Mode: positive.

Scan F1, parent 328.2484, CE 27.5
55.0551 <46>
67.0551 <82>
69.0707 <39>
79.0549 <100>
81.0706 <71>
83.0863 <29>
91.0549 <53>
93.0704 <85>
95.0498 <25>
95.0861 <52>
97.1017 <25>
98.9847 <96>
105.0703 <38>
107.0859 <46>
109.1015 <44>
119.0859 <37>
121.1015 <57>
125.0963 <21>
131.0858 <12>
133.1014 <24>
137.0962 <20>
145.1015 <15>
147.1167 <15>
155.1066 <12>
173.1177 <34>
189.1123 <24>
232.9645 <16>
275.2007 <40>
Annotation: C18H34NO4+; most likely C18H30O4 as [M+NH4]+. No structure assigned.
Peak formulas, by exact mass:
  55.0551: C4H7+
  67.0551: C5H7+
  69.0707: C5H9+
  79.0549: C6H7+
  81.0706: C6H9+
  83.0863: C6H11+
  91.0549: C7H7+
  93.0704: C7H9+
  95.0498: C6H7O+
  95.0861: C7H11+
  97.1017: C7H13+
  105.0703: C8H9+
  107.0859: C8H11+
  109.1015: C8H13+
  119.0859: C9H11+
  121.1015: C9H13+
  125.0963: C8H13O+
  131.0858: C10H11+
  133.1014: C10H13+
  137.0962: C9H13O+
  145.1015: C11H13+
  147.1167: C11H15+
  155.1066: C9H15O2+
  173.1177: C9H17O3+
  189.1123: C9H17O4+
  275.2007: C18H27O2+ (2 H2O + NH3 lost)

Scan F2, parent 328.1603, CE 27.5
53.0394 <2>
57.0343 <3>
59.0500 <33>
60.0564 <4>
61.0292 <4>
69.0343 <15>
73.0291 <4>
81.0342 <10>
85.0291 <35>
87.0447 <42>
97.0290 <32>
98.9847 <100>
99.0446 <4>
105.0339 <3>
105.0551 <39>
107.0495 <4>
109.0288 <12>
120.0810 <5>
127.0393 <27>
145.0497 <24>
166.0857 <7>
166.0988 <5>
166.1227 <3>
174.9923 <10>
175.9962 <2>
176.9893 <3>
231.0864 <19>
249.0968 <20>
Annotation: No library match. No formula scored well. Small ions: 127.0393 C6H7O3+, 120.0810 C8H10N+, 109.0288 C6H5O2+, 105.0551 C4H9O3+, 97.0290 C5H5O2+, 87.0447 C4H7O2+, 85.0291 C4H5O2+, 81.0342 C5H5O+, 69.0343 C4H5O+.

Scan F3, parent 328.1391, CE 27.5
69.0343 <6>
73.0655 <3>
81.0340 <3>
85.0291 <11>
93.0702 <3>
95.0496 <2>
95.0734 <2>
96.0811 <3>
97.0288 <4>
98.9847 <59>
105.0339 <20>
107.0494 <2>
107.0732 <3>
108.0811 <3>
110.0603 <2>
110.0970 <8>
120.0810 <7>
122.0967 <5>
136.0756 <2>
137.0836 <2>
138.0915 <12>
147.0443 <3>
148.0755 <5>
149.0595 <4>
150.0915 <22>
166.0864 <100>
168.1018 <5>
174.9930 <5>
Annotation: Tentative composition C15H22NO7+.
Peak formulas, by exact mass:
  69.0343: C4H5O+
  85.0291: C4H5O2+
  105.0339: C7H5O+
  110.0970: C7H12N+
  120.0810: C8H10N+
  122.0967: C8H12N+
  138.0915: C8H12NO+
  148.0755: C9H10NO+
  149.0595: C9H9O2+
  150.0915: C9H12NO+
  166.0864: C9H12NO2+
  168.1018: C9H14NO2+
Candidates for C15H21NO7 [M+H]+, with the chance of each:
  O=C(NCCOC1OC(CO)C(O)C(O)C1O)c1ccccc1 (in silico), p=0.08
  O=C(c1ccccc1)N(CCO)C1OC(CO)C(O)C(O)C1O, p=0.03
  not listed, p=0.89

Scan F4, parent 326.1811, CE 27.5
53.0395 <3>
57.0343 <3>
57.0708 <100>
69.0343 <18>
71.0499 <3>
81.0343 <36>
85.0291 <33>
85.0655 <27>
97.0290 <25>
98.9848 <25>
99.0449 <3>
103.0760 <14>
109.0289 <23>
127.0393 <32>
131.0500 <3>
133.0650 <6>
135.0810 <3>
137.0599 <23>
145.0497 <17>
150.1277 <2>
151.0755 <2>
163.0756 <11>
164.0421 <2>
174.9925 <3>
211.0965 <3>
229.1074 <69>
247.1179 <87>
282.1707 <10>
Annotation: Tentative composition C13H28NO8+. The call may need more than this one scan.
Peak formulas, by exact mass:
  57.0708: C4H9+
  69.0343: C4H5O+
  81.0343: C5H5O+
  85.0291: C4H5O2+
  85.0655: C5H9O+
  97.0290: C5H5O2+
  103.0760: C5H11O2+
  109.0289: C6H5O2+
  127.0393: C6H7O3+
  133.0650: C9H9O+
  137.0599: C8H9O2+
  145.0497: C6H9O4+
  163.0756: C10H11O2+
  229.1074: C11H17O5+ (C2H11NO3 lost)
  247.1179: C11H19O6+ (C2H9NO2 lost)

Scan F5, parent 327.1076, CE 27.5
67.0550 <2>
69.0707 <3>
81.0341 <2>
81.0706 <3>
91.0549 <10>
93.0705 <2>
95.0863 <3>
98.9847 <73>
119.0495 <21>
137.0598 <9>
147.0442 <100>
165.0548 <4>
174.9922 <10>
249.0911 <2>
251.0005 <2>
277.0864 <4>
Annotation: Tentatively Coumaroyl Hexoside, O=C(C=Cc1ccc(O)cc1)OC1OC(CO)C(O)C(O)C1O or a related isomer (C15H18O8, [M+H]+).
Peak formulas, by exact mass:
  91.0549: C7H7+
  119.0495: C8H7O+
  137.0598: C8H9O2+
  147.0442: C9H7O2+
  165.0548: C9H9O3+

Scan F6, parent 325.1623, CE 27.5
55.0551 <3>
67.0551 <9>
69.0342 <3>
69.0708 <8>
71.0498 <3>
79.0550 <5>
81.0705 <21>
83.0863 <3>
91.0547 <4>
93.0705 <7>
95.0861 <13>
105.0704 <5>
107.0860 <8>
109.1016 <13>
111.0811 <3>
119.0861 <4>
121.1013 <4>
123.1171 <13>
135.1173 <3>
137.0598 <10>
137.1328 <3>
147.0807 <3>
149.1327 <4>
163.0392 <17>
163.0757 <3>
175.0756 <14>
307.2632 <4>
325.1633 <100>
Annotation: C15H26NaO6+; most likely C15H26O6 as [M+Na]+. No structure assigned.
Peak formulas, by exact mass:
  55.0551: C4H7+
  67.0551: C5H7+
  69.0342: C4H5O+
  69.0708: C5H9+
  71.0498: C4H7O+
  79.0550: C6H7+
  81.0705: C6H9+
  83.0863: C6H11+
  91.0547: C7H7+
  93.0705: C7H9+
  95.0861: C7H11+
  105.0704: C8H9+
  107.0860: C8H11+
  109.1016: C8H13+
  111.0811: C7H11O+
  119.0861: C9H11+
  121.1013: C9H13+
  123.1171: C9H15+
  135.1173: C10H15+
  137.0598: C8H9O2+
  137.1328: C10H17+
  147.0807: C10H11O+
  149.1327: C11H17+
  163.0392: C9H7O3+
  163.0757: C10H11O2+
  175.0756: C11H11O2+
  325.1633: C15H26NaO6+ (precursor)

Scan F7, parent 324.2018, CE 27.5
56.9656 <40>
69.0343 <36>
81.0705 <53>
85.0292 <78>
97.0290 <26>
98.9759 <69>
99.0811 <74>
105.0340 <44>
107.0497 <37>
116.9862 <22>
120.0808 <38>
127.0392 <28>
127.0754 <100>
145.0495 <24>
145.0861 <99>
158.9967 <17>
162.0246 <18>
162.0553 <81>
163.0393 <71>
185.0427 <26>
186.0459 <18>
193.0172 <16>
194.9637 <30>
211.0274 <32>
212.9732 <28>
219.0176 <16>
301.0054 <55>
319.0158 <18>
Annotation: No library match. No formula scored well. Small ions: 145.0861 C7H13O3+, 120.0808 C8H10N+, 107.0497 C7H7O+, 99.0811 C6H11O+, 97.0290 C5H5O2+, 85.0292 C4H5O2+, 81.0705 C6H9+, 69.0343 C4H5O+.

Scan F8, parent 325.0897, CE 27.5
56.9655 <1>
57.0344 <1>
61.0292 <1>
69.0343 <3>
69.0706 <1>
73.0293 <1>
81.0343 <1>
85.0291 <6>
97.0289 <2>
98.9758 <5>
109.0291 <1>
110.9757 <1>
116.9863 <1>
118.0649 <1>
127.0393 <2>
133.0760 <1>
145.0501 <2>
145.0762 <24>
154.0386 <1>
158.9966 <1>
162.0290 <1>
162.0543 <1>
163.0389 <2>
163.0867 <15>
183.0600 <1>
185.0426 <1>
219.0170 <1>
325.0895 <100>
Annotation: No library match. No formula scored well. Small ions: 145.0762 C9H9N2+, 133.0760 C8H9N2+, 127.0393 C6H7O3+, 118.0649 C8H8N+, 109.0291 C6H5O2+, 97.0289 C5H5O2+, 85.0291 C4H5O2+, 69.0343 C4H5O+, 61.0292 C2H5O2+.

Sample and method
Species named by the depositors: Salix chienii
Instrument: Q Exactive
Study: Reference metabolome of Salix chienii, several tissues, redundant spectra removed
